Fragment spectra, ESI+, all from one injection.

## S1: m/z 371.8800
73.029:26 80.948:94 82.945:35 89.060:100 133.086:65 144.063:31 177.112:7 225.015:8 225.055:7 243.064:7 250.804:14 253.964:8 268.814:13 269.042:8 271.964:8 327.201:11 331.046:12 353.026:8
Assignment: By mass alone: 89.060 C4H9O2+, 73.029 C3H5O2+. Elutes at 19 s.

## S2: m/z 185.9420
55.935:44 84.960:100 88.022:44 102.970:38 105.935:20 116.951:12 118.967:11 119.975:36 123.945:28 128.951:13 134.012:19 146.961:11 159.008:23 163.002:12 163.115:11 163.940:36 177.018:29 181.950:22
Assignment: Likely inorganic or metal-containing ion. Elutes at 174 s.

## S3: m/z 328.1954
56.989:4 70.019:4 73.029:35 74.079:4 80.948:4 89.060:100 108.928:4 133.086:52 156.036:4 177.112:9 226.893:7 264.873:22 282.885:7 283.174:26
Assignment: [M+NH4]+ of C13H26O8, probably O=COCCOCCOCCOCCOCCOCCO. Elutes at 543 s.
Structure candidates for C13H26O8 [M+NH4]+, most likely first: O=COCCOCCOCCOCCOCCOCCO 0.73; something else 0.27
Peak assignments: m/z 73.029 C3H5O2+; m/z 89.060 C4H9O2+ from *CCOCCO; m/z 133.086 C6H13O3+ from *CCOCCOCCO; m/z 177.112 C8H17O4+ from *CCOCCOCCOCCO; m/z 283.174 C12H27O7+ (loss of CH3NO)

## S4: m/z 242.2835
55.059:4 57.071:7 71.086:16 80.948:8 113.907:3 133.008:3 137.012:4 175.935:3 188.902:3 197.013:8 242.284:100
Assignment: The ion is C16H36N+. Elutes at 224 s.

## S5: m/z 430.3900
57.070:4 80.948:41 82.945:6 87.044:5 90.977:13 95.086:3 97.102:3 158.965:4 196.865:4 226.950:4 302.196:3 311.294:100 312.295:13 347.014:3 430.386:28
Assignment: [M]+ of C25H52NO4; a weak lead is bis(2-hydroxyethyl)-methyl-(2-octadecanoyloxyethyl)azanium, CCCCCCCCCCCCCCCCCC(=O)OCC[N+](C)(CCO)CCO or something close to it. Elutes at 306 s.
Structure candidates, most likely first: bis(2-hydroxyethyl)-methyl-(2-octadecanoyloxyethyl)azanium, CCCCCCCCCCCCCCCCCC(=O)OCC[N+](C)(CCO)CCO as [M]+ 0.56; 2-(2-prop-2-enoxyethoxy)ethyl octadecanoate, C=CCOCCOCCOC(=O)CCCCCCCCCCCCCCCCC as [M+NH4]+ 0.04; 2-[2-[2-(methylamino)ethoxy]ethoxy]ethyl octadecanoate, CCCCCCCCCCCCCCCCCC(=O)OCCOCCOCCNC as [M+H]+ 0.03; something else 0.37
Peak assignments: m/z 87.044 C4H7O2+; m/z 311.294 C20H39O2+; m/z 430.386 precursor

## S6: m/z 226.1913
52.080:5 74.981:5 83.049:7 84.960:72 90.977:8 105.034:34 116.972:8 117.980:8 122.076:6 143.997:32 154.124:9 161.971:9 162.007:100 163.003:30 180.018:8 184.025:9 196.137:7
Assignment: By mass alone: 154.124 C9H16NO+, 83.049 C5H7O+. Elutes at 136 s.

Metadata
Source given for the study: environmental samples
MS platform: Q Exactive
Preparation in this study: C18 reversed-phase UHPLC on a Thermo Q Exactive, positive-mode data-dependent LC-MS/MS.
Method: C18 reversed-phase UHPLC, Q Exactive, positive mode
Data set: EMP 500 Metabolomics
Tags: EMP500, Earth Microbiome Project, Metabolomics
